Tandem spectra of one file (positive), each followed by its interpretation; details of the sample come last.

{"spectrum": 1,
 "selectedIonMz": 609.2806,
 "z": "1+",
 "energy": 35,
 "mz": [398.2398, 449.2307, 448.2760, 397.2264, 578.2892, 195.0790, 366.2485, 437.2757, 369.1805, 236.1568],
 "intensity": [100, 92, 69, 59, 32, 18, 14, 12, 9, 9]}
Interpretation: Best ion formula, uncertain: C33H41N2O9+. This scan alone may not settle the call. Confidence 0.88. Retention 2810 s.
Fragment ions: 397.2264: C27H29N2O+ | 369.1805: C21H25N2O4+ | 195.0790: C14H11O+

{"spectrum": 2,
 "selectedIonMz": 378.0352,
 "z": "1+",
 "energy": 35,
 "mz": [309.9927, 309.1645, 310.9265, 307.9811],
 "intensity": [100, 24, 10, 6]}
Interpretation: Reads as inorganic or metal-containing ion. This scan alone may not settle the call. Confidence 0.78. Retention 2828 s.

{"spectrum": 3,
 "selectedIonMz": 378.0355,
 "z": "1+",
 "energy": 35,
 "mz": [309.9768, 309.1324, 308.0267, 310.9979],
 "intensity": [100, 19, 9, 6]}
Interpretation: Reads as inorganic or metal-containing ion. This scan alone may not settle the call. Confidence 0.78. Retention 2830 s.

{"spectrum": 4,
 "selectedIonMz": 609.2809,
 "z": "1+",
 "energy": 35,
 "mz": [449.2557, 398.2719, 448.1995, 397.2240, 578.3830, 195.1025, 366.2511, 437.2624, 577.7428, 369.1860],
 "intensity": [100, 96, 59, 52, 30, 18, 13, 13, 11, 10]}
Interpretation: [M+H]+ of C33H40N2O9; best candidate, uncertain: Reserpine, COC(=O)C1C2CC3c4[nH]c5cc(OC)ccc5c4CCN3CC2CC(OC(=O)c2cc(OC)c(OC)c(OC)c2)C1OC. This scan alone may not settle the call. Confidence 0.53. Retention 2816 s.
Fragment ions: 195.1025: C11H15O3+
Structure candidates for C33H40N2O9 [M+H]+, most likely first: Reserpine, COC(=O)C1C2CC3c4[nH]c5cc(OC)ccc5c4CCN3CC2CC(OC(=O)c2cc(OC)c(OC)c(OC)c2)C1OC (0.53) | Methoserpidine, COC(=O)C1C2CC3c4[nH]c5ccc(OC)cc5c4CCN3CC2CC(OC(=O)c2cc(OC)c(OC)c(OC)c2)C1OC (0.21) | none of these (0.26)

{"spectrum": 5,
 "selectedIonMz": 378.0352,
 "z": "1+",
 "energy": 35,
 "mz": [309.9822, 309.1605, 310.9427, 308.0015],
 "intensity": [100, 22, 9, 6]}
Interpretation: Reads as inorganic or metal-containing ion. Confidence 0.80. Retention 2826 s.

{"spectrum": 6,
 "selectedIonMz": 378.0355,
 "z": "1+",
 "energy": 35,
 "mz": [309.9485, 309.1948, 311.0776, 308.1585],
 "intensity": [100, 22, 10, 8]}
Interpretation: Reads as inorganic or metal-containing ion. Confidence 0.80. Retention 2837 s.

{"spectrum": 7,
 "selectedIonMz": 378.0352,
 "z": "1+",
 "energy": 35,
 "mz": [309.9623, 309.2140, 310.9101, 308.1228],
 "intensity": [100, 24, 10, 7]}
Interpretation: Reads as inorganic or metal-containing ion. This scan alone may not settle the call. Confidence 0.78. Retention 2835 s.

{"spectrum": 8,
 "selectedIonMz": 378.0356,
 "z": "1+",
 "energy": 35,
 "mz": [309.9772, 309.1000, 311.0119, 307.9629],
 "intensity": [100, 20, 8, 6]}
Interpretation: Reads as inorganic or metal-containing ion. Confidence 0.80. Retention 2833 s.

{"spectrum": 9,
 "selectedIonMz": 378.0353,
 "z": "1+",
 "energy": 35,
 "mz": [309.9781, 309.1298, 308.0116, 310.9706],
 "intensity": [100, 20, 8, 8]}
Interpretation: Reads as inorganic or metal-containing ion. Confidence 0.80. Retention 2822 s.

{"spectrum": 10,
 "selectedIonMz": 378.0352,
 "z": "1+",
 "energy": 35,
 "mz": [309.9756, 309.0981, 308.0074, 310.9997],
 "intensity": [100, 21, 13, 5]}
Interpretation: Reads as inorganic or metal-containing ion. This scan alone may not settle the call. Confidence 0.78. Retention 2820 s.

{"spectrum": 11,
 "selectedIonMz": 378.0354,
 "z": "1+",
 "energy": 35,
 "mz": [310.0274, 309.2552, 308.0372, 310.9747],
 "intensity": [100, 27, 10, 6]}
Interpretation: Reads as inorganic or metal-containing ion. This scan alone may not settle the call. Confidence 0.78. Retention 2815 s.

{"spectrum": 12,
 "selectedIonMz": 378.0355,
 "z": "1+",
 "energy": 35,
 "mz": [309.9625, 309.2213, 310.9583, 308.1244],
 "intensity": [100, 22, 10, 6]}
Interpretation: Reads as inorganic or metal-containing ion. Confidence 0.80. Retention 2807 s.

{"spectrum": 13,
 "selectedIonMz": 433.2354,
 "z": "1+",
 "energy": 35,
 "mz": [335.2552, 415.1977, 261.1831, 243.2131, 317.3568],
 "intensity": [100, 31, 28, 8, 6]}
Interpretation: Likely the lipid LPA 18:3 (C21H37O7P, [M+H]+). Confidence 0.71. Retention 2823 s.
Fragment ions: 335.2552: C21H35O3+ (loss of H3PO4) | 261.1831: C17H25O2+ (loss of C4H13O5P) | 243.2131: C18H27+ (loss of C3H11O7P)

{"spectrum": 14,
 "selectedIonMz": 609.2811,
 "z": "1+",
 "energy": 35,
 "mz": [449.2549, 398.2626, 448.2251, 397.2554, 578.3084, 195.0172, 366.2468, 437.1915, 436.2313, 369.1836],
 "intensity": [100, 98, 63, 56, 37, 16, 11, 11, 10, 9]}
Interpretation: Best ion formula, uncertain: C33H41N2O9+. This scan alone may not settle the call. Retention 2808 s.

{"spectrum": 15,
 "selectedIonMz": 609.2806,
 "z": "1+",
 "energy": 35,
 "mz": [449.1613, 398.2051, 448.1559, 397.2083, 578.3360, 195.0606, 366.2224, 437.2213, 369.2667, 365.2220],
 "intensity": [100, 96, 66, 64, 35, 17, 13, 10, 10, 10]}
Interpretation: [M+H]+ of C33H40N2O9; best candidate, uncertain: Reserpine, COC(=O)C1C2CC3c4[nH]c5cc(OC)ccc5c4CCN3CC2CC(OC(=O)c2cc(OC)c(OC)c(OC)c2)C1OC. Confidence 0.56. Retention 2805 s.
Fragment ions: 449.1613: C26H25O7+ (loss of C7H16N2O2) | 448.1559: C22H26NO9+ (loss of C11H15N) | 366.2224: C27H28N+ | 365.2220: C23H29N2O2+ | 195.0606: C5H11N2O6+
Structure candidates for C33H40N2O9 [M+H]+, most likely first: Reserpine, COC(=O)C1C2CC3c4[nH]c5cc(OC)ccc5c4CCN3CC2CC(OC(=O)c2cc(OC)c(OC)c(OC)c2)C1OC (0.56) | none of these (0.44)

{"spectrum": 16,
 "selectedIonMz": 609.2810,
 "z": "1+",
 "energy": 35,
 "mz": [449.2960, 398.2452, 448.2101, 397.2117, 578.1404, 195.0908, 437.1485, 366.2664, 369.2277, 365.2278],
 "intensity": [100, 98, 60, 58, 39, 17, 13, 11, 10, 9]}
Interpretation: [M+H]+ of C33H40N2O9; best candidate, uncertain: Reserpine, COC(=O)C1C2CC3c4[nH]c5cc(OC)ccc5c4CCN3CC2CC(OC(=O)c2cc(OC)c(OC)c(OC)c2)C1OC. This scan alone may not settle the call. Confidence 0.53. Retention 2812 s.
Fragment ions: 448.2101: C27H30NO5+ (loss of C6H11NO4) | 397.2117: C23H29N2O4+ | 369.2277: C20H33O6+ | 195.0908: C13H11N2+
Structure candidates for C33H40N2O9 [M+H]+, most likely first: Reserpine, COC(=O)C1C2CC3c4[nH]c5cc(OC)ccc5c4CCN3CC2CC(OC(=O)c2cc(OC)c(OC)c(OC)c2)C1OC (0.53) | Methoserpidine, COC(=O)C1C2CC3c4[nH]c5ccc(OC)cc5c4CCN3CC2CC(OC(=O)c2cc(OC)c(OC)c(OC)c2)C1OC (0.21) | none of these (0.26)

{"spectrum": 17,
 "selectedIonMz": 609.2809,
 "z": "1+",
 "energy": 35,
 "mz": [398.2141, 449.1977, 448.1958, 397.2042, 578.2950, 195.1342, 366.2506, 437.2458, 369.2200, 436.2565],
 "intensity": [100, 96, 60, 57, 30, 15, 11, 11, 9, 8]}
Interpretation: [M+H]+ of C33H40N2O9; best candidate, uncertain: Reserpine, COC(=O)C1C2CC3c4[nH]c5cc(OC)ccc5c4CCN3CC2CC(OC(=O)c2cc(OC)c(OC)c(OC)c2)C1OC. This scan alone may not settle the call. Confidence 0.58. Retention 2820 s.
Fragment ions: 449.1977: C27H29O6+ (loss of C6H12N2O3) | 448.1958: C23H30NO8+ (loss of C10H11NO) | 195.1342: C7H19N2O4+
Structure candidates for C33H40N2O9 [M+H]+, most likely first: Reserpine, COC(=O)C1C2CC3c4[nH]c5cc(OC)ccc5c4CCN3CC2CC(OC(=O)c2cc(OC)c(OC)c(OC)c2)C1OC (0.58) | Methoserpidine, COC(=O)C1C2CC3c4[nH]c5ccc(OC)cc5c4CCN3CC2CC(OC(=O)c2cc(OC)c(OC)c(OC)c2)C1OC (0.13) | none of these (0.29)

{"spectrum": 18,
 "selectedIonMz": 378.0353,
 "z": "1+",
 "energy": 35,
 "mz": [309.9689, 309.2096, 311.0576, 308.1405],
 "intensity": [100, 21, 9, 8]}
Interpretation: Reads as inorganic or metal-containing ion. This scan alone may not settle the call. Confidence 0.78. Retention 2819 s.

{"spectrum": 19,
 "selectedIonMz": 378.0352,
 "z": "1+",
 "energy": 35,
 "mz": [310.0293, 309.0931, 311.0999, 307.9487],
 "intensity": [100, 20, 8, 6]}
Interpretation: Reads as inorganic or metal-containing ion. This scan alone may not settle the call. Confidence 0.78. Retention 2809 s.

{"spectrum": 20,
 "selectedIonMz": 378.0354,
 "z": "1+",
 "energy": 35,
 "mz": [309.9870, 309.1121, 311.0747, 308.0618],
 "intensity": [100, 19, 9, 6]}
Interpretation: Reads as inorganic or metal-containing ion. This scan alone may not settle the call. Confidence 0.78. Retention 2831 s.

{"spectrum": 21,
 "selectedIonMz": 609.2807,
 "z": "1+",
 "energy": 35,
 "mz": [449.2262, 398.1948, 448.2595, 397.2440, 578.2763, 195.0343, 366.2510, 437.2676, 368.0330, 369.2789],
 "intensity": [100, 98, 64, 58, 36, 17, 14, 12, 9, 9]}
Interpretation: [M+H]+ of C33H40N2O9; best candidate, uncertain: Reserpine, COC(=O)C1C2CC3c4[nH]c5cc(OC)ccc5c4CCN3CC2CC(OC(=O)c2cc(OC)c(OC)c(OC)c2)C1OC. This scan alone may not settle the call. Confidence 0.53. Retention 2822 s.
Fragment ions: 398.1948: C23H28NO5+ | 369.2789: C25H37O2+
Structure candidates for C33H40N2O9 [M+H]+, most likely first: Reserpine, COC(=O)C1C2CC3c4[nH]c5cc(OC)ccc5c4CCN3CC2CC(OC(=O)c2cc(OC)c(OC)c(OC)c2)C1OC (0.53) | Methoserpidine, COC(=O)C1C2CC3c4[nH]c5ccc(OC)cc5c4CCN3CC2CC(OC(=O)c2cc(OC)c(OC)c(OC)c2)C1OC (0.21) | none of these (0.26)

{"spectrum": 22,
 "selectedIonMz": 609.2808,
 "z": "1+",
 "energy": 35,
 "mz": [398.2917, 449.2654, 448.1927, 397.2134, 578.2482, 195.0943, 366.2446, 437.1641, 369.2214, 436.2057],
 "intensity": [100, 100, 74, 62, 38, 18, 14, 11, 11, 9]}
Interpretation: Best ion formula, uncertain: C33H41N2O9+. Retention 2814 s.

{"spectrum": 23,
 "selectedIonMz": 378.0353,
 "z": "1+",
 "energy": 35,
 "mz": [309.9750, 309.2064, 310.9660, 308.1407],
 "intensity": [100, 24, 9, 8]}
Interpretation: Reads as inorganic or metal-containing ion. Confidence 0.80. Retention 2813 s.

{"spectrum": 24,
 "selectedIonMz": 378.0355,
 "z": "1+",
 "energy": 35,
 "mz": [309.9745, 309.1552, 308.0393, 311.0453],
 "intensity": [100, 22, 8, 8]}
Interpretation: Reads as inorganic or metal-containing ion. This scan alone may not settle the call. Confidence 0.78. Retention 2839 s.

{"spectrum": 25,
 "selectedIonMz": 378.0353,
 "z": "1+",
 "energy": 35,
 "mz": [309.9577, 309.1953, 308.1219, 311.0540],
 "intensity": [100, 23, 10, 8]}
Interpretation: Reads as inorganic or metal-containing ion. This scan alone may not settle the call. Confidence 0.78. Retention 2824 s.

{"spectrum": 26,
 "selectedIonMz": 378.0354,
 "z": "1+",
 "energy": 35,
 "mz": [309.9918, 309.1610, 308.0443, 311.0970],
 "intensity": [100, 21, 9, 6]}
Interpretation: Reads as inorganic or metal-containing ion. This scan alone may not settle the call. Confidence 0.78. Retention 2811 s.

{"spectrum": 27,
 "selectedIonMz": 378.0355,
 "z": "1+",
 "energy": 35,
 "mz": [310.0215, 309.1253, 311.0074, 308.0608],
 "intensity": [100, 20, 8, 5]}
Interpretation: Reads as inorganic or metal-containing ion. This scan alone may not settle the call. Confidence 0.78. Retention 2840 s.

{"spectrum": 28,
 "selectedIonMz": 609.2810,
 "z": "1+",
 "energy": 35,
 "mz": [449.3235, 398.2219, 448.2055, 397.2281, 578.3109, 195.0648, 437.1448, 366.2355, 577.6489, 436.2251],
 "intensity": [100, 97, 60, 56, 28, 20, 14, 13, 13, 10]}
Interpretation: Best ion formula, uncertain: C33H41N2O9+. This scan alone may not settle the call. Confidence 0.88. Retention 2806 s.
Fragment ions: 436.2251: C30H30NO2+ (loss of C3H11NO7) | 397.2281: C27H29N2O+ | 195.0648: C10H11O4+

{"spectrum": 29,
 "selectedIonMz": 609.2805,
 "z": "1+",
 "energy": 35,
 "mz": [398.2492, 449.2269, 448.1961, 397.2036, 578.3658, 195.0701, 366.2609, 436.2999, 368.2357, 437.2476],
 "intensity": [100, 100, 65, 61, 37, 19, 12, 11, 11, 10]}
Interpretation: [M+H]+ of C33H40N2O9; best candidate, uncertain: Reserpine, COC(=O)C1C2CC3c4[nH]c5cc(OC)ccc5c4CCN3CC2CC(OC(=O)c2cc(OC)c(OC)c(OC)c2)C1OC. Confidence 0.62. Retention 2818 s.
Fragment ions: 449.2269: C23H33N2O7+ (loss of C10H8O2) | 448.1961: C23H30NO8+ (loss of C10H11NO) | 398.2492: C28H32NO+ | 368.2357: C27H30N+
Structure candidates for C33H40N2O9 [M+H]+, most likely first: Reserpine, COC(=O)C1C2CC3c4[nH]c5cc(OC)ccc5c4CCN3CC2CC(OC(=O)c2cc(OC)c(OC)c(OC)c2)C1OC (0.62) | Methoserpidine, COC(=O)C1C2CC3c4[nH]c5ccc(OC)cc5c4CCN3CC2CC(OC(=O)c2cc(OC)c(OC)c(OC)c2)C1OC (0.16) | none of these (0.22)

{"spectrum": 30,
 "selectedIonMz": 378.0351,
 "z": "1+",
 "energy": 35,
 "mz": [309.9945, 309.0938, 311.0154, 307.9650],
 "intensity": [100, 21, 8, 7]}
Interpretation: Reads as inorganic or metal-containing ion. This scan alone may not settle the call. Confidence 0.78. Retention 2817 s.

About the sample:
Listed for the study as a whole: Jatropha curcas, blank sample
Instrument: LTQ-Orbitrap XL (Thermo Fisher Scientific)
This injection: tissue: fruit; isolate: KDRI2022_SE15_JC0003; dev stage: stage 3; organism: Jatropha curcas
Data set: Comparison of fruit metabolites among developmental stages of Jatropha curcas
